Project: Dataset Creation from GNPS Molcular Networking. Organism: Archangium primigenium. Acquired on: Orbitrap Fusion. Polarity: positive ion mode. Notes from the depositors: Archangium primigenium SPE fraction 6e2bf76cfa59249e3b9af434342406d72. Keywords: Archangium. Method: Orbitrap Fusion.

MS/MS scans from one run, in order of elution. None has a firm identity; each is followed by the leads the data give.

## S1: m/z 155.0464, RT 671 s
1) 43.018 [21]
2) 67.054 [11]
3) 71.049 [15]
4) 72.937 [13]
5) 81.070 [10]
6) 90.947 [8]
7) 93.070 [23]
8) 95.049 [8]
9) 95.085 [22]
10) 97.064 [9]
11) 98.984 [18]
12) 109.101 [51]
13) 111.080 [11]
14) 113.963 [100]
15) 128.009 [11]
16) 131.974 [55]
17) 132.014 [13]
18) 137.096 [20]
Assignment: Precursor loses C4H8 to 98.984. Best ion formula, uncertain: C4H12O4P+. The call may need more than this one scan. Much of the strong signal is not assigned to this ion.

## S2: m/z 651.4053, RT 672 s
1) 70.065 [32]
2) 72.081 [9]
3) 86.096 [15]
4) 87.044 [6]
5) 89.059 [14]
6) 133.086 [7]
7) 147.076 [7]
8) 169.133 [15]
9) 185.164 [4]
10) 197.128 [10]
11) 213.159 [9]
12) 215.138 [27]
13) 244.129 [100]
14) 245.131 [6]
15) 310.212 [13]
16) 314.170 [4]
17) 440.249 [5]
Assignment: Fragments: 244.129 C10H18N3O4+, 215.138 C10H19N2O3+, 86.096 C5H12N+, 70.065 C4H8N+. Best ion formula, uncertain: C32H55N6O8+. Confidence 0.57.

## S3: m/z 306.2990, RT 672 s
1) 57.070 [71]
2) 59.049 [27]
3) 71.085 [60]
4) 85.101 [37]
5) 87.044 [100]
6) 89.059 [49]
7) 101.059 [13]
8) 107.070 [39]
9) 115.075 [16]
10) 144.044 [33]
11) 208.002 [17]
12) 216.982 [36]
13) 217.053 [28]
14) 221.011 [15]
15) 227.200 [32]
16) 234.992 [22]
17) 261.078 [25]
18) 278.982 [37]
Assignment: Main product ions: 107.070 C4H11O3+, 87.044 C4H7O2+, 71.085 C5H11+, 57.070 C4H9+. C17H40NO3+; most likely C17H36O3 as [M+NH4]+. No structure assigned. Confidence 0.84.
